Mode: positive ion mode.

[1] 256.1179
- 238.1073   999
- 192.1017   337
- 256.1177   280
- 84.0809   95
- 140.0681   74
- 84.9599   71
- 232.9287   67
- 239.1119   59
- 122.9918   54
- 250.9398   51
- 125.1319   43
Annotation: Tentative composition C12H18NO5+. Estimated probability 0.69. Eluted at 1.4 min.
Fragment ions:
84.0809 C5H10N+ (loss of C7H8O5)
125.1319 C9H17+ (loss of C3HNO5)
192.1017 C11H14NO2+ (loss of CH2O2 + H2O)
238.1073 C12H16NO4+ (loss of H2O)
256.1177 C12H18NO5+ (precursor)

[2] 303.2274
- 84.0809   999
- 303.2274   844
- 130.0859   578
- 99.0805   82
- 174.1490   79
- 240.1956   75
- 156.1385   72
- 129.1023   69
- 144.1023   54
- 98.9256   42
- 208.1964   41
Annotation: Ion C15H31N2O4+, likely [M+H]+ of C15H30N2O4; structure open. Likely class: Carboxylic acids and derivatives. Estimated probability 0.78. Eluted at 1.4 min.
Fragment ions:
84.0809 C5H10N+
99.0805 C6H11O+
129.1023 C6H13N2O+ (loss of C9H18O3)
130.0859 C6H12NO2+ (loss of C9H19NO2)
144.1023 C7H14NO2+ (loss of C8H17NO2)
156.1385 C9H18NO+ (loss of C6H13NO3)
174.1490 C9H20NO2+ (loss of C6H11NO2)
240.1956 C14H26NO2+ (loss of CH5NO2)
303.2274 C15H31N2O4+ (precursor)

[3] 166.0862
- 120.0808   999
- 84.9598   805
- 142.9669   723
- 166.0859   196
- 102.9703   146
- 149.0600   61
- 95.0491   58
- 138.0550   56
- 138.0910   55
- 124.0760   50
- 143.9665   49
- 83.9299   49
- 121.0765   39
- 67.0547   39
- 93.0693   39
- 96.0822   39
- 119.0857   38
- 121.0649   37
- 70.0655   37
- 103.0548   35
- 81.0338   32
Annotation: Tentatively Phenylalanine, NC(Cc1ccccc1)C(=O)O or a related isomer (C9H11NO2, [M+H]+). Much of the strong signal is not assigned to this ion. Eluted at 1.4 min.

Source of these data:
Organism: Mus musculus
Mass spectrometer: Q Exactive
Time: pre sleep deprivation
Latitude and longitude as deposited: 42.06 N, 87.67 W
Extract: methanol-water (1:1)
Material: stool
Strain: C57BL/6N
Treatment: MV
Sleep: sleep deprivation
Method: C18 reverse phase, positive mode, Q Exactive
Dataset: ONR Primary - Stool
